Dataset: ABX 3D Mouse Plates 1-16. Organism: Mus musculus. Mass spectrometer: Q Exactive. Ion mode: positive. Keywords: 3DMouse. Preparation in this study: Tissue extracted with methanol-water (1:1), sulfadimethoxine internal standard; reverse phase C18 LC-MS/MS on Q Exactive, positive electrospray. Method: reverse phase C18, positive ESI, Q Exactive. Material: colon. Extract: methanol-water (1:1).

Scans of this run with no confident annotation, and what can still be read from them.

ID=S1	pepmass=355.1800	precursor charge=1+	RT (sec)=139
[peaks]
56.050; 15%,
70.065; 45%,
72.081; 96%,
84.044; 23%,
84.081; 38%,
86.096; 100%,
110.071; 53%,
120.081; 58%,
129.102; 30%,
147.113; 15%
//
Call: By mass alone: 147.113 C6H15N2O2+, 129.102 C6H13N2O+, 120.081 C8H10N+, 110.071 C5H8N3+, 86.096 C5H12N+, 84.081 C5H10N+, 84.044 C4H6NO+, 72.081 C4H10N+, 70.065 C4H8N+, 56.050 C3H6N+. Possible markers: 120.081 (phenylalanine immonium), 110.071 (histidine immonium), 86.096 (leucine or isoleucine immonium). Candidate ion formulas, none certain: C16H27N4O3S+ (score 0.09, explains 100%). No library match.

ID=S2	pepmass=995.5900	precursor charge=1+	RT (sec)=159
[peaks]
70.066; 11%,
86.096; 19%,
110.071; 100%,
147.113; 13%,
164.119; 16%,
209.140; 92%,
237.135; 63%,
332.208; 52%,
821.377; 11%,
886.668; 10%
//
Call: By mass alone: 164.119 C9H14N3+, 110.071 C5H8N3+, 86.096 C5H12N+. Possible markers: 110.071 (histidine immonium), 86.096 (leucine or isoleucine immonium). No confident formula. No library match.

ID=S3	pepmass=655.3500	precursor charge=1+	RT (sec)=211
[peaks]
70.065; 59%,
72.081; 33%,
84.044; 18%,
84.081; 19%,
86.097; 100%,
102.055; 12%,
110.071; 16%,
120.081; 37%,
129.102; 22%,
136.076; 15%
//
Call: By mass alone: 136.076 C8H10NO+, 129.102 C6H13N2O+, 120.081 C8H10N+, 110.071 C5H8N3+, 102.055 C4H8NO2+, 86.097 C5H12N+, 84.081 C5H10N+, 84.044 C4H6NO+, 72.081 C4H10N+, 70.065 C4H8N+. Possible markers: 136.076 (tyrosine immonium), 120.081 (phenylalanine immonium), 110.071 (histidine immonium). No confident formula. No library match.

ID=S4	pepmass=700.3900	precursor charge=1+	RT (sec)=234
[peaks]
70.065; 55% (C4H8N+),
72.081; 52% (C4H10N+),
84.045; 14% (C4H6NO+),
84.081; 26% (C5H10N+),
86.097; 100% (C5H12N+),
110.072; 13% (C5H8N3+),
120.081; 44% (C8H10N+),
129.102; 22% (C6H13N2O+),
136.076; 12% (C8H10NO+),
185.165; 17% (C10H21N2O+)
//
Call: Ion formula probably C36H54N5O9+. This ion alone may not settle the call. (p = 0.51)

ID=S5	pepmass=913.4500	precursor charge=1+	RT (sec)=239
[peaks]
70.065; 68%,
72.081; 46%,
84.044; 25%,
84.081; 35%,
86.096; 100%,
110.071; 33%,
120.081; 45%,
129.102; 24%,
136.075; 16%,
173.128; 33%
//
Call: By mass alone: 173.128 C8H17N2O2+, 136.075 C8H10NO+, 129.102 C6H13N2O+, 120.081 C8H10N+, 110.071 C5H8N3+, 86.096 C5H12N+, 84.081 C5H10N+, 84.044 C4H6NO+, 72.081 C4H10N+, 70.065 C4H8N+. Possible markers: 136.075 (tyrosine immonium), 120.081 (phenylalanine immonium), 110.071 (histidine immonium). No confident formula. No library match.

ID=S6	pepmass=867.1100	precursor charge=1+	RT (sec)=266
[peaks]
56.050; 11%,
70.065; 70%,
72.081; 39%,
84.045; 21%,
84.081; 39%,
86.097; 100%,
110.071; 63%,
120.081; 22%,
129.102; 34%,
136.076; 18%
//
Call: By mass alone: 136.076 C8H10NO+, 129.102 C6H13N2O+, 120.081 C8H10N+, 110.071 C5H8N3+, 86.097 C5H12N+, 84.081 C5H10N+, 84.045 C4H6NO+, 72.081 C4H10N+, 70.065 C4H8N+, 56.050 C3H6N+. Possible markers: 136.076 (tyrosine immonium), 120.081 (phenylalanine immonium), 110.071 (histidine immonium). No confident formula. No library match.

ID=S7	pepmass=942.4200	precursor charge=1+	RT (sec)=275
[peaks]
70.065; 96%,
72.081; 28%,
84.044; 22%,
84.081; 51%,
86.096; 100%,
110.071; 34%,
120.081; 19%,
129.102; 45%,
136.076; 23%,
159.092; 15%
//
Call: By mass alone: 159.092 C10H11N2+, 136.076 C8H10NO+, 129.102 C6H13N2O+, 120.081 C8H10N+, 110.071 C5H8N3+, 86.096 C5H12N+, 84.081 C5H10N+, 84.044 C4H6NO+, 72.081 C4H10N+, 70.065 C4H8N+. Possible markers: 136.076 (tyrosine immonium), 120.081 (phenylalanine immonium), 110.071 (histidine immonium). No confident formula. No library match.

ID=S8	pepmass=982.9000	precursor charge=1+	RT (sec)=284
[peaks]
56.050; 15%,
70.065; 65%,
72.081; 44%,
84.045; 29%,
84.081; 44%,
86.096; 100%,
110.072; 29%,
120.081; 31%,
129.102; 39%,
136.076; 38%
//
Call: By mass alone: 136.076 C8H10NO+, 129.102 C6H13N2O+, 120.081 C8H10N+, 110.072 C5H8N3+, 86.096 C5H12N+, 84.081 C5H10N+, 84.045 C4H6NO+, 72.081 C4H10N+, 70.065 C4H8N+, 56.050 C3H6N+. Possible markers: 136.076 (tyrosine immonium), 120.081 (phenylalanine immonium), 110.072 (histidine immonium). No confident formula. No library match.

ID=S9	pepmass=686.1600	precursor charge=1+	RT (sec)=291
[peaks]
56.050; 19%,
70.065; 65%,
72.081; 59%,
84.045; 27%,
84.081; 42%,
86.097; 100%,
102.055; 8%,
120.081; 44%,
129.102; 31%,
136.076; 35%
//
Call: By mass alone: 136.076 C8H10NO+, 129.102 C6H13N2O+, 120.081 C8H10N+, 102.055 C4H8NO2+, 86.097 C5H12N+, 84.081 C5H10N+, 84.045 C4H6NO+, 72.081 C4H10N+, 70.065 C4H8N+, 56.050 C3H6N+. Possible markers: 136.076 (tyrosine immonium), 120.081 (phenylalanine immonium), 86.097 (leucine or isoleucine immonium). No confident formula. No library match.

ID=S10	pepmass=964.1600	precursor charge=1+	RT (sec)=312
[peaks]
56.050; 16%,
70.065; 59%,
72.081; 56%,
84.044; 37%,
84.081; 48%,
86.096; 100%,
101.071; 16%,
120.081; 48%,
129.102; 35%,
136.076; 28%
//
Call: By mass alone: 136.076 C8H10NO+, 129.102 C6H13N2O+, 120.081 C8H10N+, 101.071 C4H9N2O+, 86.096 C5H12N+, 84.081 C5H10N+, 84.044 C4H6NO+, 72.081 C4H10N+, 70.065 C4H8N+, 56.050 C3H6N+. Possible markers: 136.076 (tyrosine immonium), 120.081 (phenylalanine immonium), 86.096 (leucine or isoleucine immonium). No confident formula. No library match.

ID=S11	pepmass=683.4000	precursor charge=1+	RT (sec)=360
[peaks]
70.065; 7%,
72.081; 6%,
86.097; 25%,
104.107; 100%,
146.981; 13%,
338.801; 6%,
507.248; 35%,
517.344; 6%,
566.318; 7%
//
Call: By mass alone: 104.107 C5H14NO+, 86.097 C5H12N+, 72.081 C4H10N+, 70.065 C4H8N+. Possible markers: 104.107 (choline), 86.097 (leucine or isoleucine immonium). No confident formula. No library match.
